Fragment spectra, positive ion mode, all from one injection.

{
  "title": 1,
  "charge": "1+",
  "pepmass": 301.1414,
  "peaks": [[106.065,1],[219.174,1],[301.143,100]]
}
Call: Best ion formula, uncertain: C16H22NaO4+. This scan alone may not settle the call. Eluted at 671 s. Energy setting: 30.

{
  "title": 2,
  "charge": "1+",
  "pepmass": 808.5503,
  "peaks": [[81.070,10,"C6H9+"],[93.070,4,"C7H9+"],[95.086,8,"C7H11+"],[105.070,3],[107.086,4,"C8H11+"],[109.102,5,"C8H13+"],[119.086,4,"C9H11+"],[133.101,6,"C10H13+"],[147.117,5,"C11H15+"],[149.133,5,"C11H17+"],[175.148,14,"C13H19+"],[179.143,5,"C12H19O+"],[205.158,5,"C14H21O+"],[271.205,3],[289.216,7,"C19H29O2+"],[303.267,4],[331.264,39,"C22H35O2+"],[337.274,4,"C21H37O3+"],[369.278,5,"C18H42O5P+"],[387.289,50,"C25H39O3+"],[667.530,100,"C43H71O5+ loss of C2H8NO4P"],[765.510,5,"C43H74O9P+ loss of C2H5N"]]
}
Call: Best ion formula, uncertain: C45H79NO9P+. Eluted at 671 s. Energy setting: 30.

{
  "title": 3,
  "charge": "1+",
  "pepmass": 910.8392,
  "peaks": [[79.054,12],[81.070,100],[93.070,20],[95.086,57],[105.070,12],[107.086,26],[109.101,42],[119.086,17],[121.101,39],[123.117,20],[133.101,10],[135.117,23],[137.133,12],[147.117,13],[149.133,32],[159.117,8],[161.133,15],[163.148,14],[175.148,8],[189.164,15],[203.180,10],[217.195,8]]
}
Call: Low-mass fragments fit 163.148 C12H19+, 161.133 C12H17+, 159.117 C12H15+, 149.133 C11H17+, 147.117 C11H15+, 137.133 C10H17+, 135.117 C10H15+, 133.101 C10H13+, 123.117 C9H15+, 119.086 C9H11+, 109.101 C8H13+, 107.086 C8H11+, 105.070 C8H9+, 95.086 C7H11+, 93.070 C7H9+, 81.070 C6H9+, 79.054 C6H7+. Eluted at 676 s. Energy setting: 30.

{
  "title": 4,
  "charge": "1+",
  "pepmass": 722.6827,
  "peaks": [[81.070,19,"C6H9+"],[95.086,24,"C7H11+"],[107.086,11,"C8H11+"],[109.101,23,"C8H13+"],[121.102,13],[123.117,15,"C9H15+"],[133.101,10,"C10H13+"],[135.117,25,"C10H15+"],[137.133,10,"C10H17+"],[147.117,29,"C11H15+"],[149.133,18,"C11H17+"],[159.117,13,"C12H15+"],[161.133,34,"C12H17+"],[163.148,11,"C12H19+"],[175.148,19,"C13H19+"],[189.164,9,"C14H21+"],[203.180,11,"C15H23+"],[215.180,11,"C16H23+"],[257.227,10,"C19H29+"],[285.258,14,"C21H33+"],[367.336,100,"C27H43+"],[369.352,8,"C27H45+"]]
}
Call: A weak lead: CE 22:2, C49H84O2, [M+NH4]+. Eluted at 676 s. Energy setting: 30.

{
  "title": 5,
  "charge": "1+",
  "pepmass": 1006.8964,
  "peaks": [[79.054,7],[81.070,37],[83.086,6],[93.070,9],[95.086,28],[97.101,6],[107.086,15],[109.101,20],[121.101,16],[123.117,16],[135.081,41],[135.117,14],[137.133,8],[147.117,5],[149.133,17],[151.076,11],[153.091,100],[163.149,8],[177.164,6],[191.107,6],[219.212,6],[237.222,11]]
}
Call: Low-mass fragments fit 163.149 C12H19+, 153.091 C9H13O2+, 151.076 C9H11O2+, 149.133 C11H17+, 147.117 C11H15+, 137.133 C10H17+, 135.117 C10H15+, 135.081 C9H11O+, 123.117 C9H15+, 109.101 C8H13+, 107.086 C8H11+, 97.101 C7H13+, 95.086 C7H11+, 93.070 C7H9+, 83.086 C6H11+, 81.070 C6H9+, 79.054 C6H7+. Eluted at 677 s. Energy setting: 30.

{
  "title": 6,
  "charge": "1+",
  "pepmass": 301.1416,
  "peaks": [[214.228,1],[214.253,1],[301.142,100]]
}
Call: The ion is C16H22NaO4+. This scan alone may not settle the call. Eluted at 679 s. Energy setting: 30.

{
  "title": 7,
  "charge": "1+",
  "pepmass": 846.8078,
  "peaks": [[71.086,15,"C5H11+"],[81.070,100,"C6H9+"],[83.086,19,"C6H11+"],[85.101,13,"C6H13+"],[93.070,20,"C7H9+"],[95.086,66,"C7H11+"],[97.101,20,"C7H13+"],[107.086,28,"C8H11+"],[109.101,49,"C8H13+"],[111.117,16,"C8H15+"],[119.086,23,"C9H11+"],[121.101,43],[123.117,21,"C9H15+"],[135.117,24,"C10H15+"],[147.117,15,"C11H15+"],[149.133,32,"C11H17+"],[161.133,20,"C12H17+"],[163.148,15,"C12H19+"],[189.164,20,"C14H21+"],[203.180,15,"C15H23+"],[217.196,13,"C16H25+"],[551.554,15,"C40H71+"]]
}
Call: Best ion formula, uncertain: C58H104NO2+. Eluted at 680 s. Energy setting: 30.

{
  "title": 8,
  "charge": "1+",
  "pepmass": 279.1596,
  "peaks": [[149.024,100,"C8H5O3+ loss of C8H18O"],[205.087,2]]
}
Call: Tentatively Dibutyl phthalate, CCCCOC(=O)c1ccccc1C(=O)OCCCC or a related isomer (C16H22O4, [M+H]+). Eluted at 680 s. Energy setting: 30.
Possible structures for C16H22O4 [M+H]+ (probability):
  Dibutyl phthalate, CCCCOC(=O)c1ccccc1C(=O)OCCCC (47%)
  Diisobutyl phthalate, CC(C)COC(=O)c1ccccc1C(=O)OCC(C)C (7%)
  Octyl hydrogen phthalate, CCCCCCCCOC(=O)c1ccccc1C(=O)O (6%)
  not listed (40%)

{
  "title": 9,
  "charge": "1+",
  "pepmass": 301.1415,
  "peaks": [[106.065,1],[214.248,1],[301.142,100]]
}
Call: Best ion formula, uncertain: C16H22NaO4+. This scan alone may not settle the call. Eluted at 681 s. Energy setting: 30.

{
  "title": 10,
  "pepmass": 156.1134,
  "peaks": [[84.081,14,"C5H10N+ loss of C2H4N2O"],[111.092,100,"C6H11N2+ loss of CH3NO"],[112.076,6,"C6H10NO+ loss of CH4N2"],[156.113,17,"precursor"]]
}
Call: C7H14N3O+; most likely C7H13N3O as [M+H]+. No structure assigned. Eluted at 682 s. Energy setting: 30.

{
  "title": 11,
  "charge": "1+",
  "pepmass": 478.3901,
  "peaks": [[80.948,1],[88.112,100,"C5H14N+"],[219.182,1]]
}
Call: Best ion formula, uncertain: C29H52NO4+. Likely class: Steroids and steroid derivatives. Eluted at 682 s. Energy setting: 30.

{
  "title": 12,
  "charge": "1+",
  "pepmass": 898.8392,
  "peaks": [[79.054,12,"C6H7+"],[81.070,100,"C6H9+"],[93.070,23,"C7H9+"],[95.086,59,"C7H11+"],[105.070,11,"C8H9+"],[107.086,30,"C8H11+"],[109.101,43,"C8H13+"],[119.086,17,"C9H11+"],[121.101,42],[123.117,21,"C9H15+"],[133.101,11,"C10H13+"],[135.117,23,"C10H15+"],[137.133,14,"C10H17+"],[147.117,13,"C11H15+"],[149.133,33,"C11H17+"],[159.117,8,"C12H15+"],[161.133,16,"C12H17+"],[163.148,15,"C12H19+"],[175.148,8,"C13H19+"],[189.164,14,"C14H21+"],[191.180,9,"C14H23+"],[203.180,9,"C15H23+"]]
}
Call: Best ion formula, uncertain: C62H108NO2+. Eluted at 682 s. Energy setting: 30.

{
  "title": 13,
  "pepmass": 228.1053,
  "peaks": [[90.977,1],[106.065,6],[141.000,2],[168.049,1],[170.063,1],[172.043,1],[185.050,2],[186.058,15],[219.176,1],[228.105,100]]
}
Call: Formula candidates: C11H18NO2S+ 0.85. Top candidate: [M+H]+ of C11H17NO2S. Under C11H18NO2S+: fragments: 186.058 C8H12NO2S+, 172.043 C7H10NO2S+, 170.063 C8H12NOS+, 168.049 C8H10NOS+, 141.000 C6H5O2S+, 106.065 C7H8N+. Losses from the precursor: C3H6 to 186.058. Eluted at 683 s. Energy setting: 30.

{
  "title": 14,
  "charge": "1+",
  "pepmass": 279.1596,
  "peaks": [[149.024,100,"C8H5O3+ loss of C8H18O"],[205.086,2]]
}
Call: Tentatively Dibutyl phthalate, CCCCOC(=O)c1ccccc1C(=O)OCCCC or a related isomer (C16H22O4, [M+H]+). Likely class: Benzene and substituted derivatives. Eluted at 683 s. Energy setting: 30.
Possible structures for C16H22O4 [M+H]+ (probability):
  Dibutyl phthalate, CCCCOC(=O)c1ccccc1C(=O)OCCCC (48%)
  Diisobutyl phthalate, CC(C)COC(=O)c1ccccc1C(=O)OCC(C)C (8%)
  Octyl hydrogen phthalate, CCCCCCCCOC(=O)c1ccccc1C(=O)O (5%)
  MEHP, CCCCC(CC)COC(=O)c1ccccc1C(=O)O (4%)
  not listed (35%)

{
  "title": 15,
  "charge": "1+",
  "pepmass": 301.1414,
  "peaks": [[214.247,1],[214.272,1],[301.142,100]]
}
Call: The ion is C16H22NaO4+. Another ion of the same compound would help confirm this. Eluted at 684 s. Energy setting: 30.

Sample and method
Organism or sample type: Arabidopsis thaliana
Instrument: Thermo Q Exactive HF hybrid Orbitrap
This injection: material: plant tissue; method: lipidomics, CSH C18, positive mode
Study: Arabidopsis Nit1 knockout metabolomics
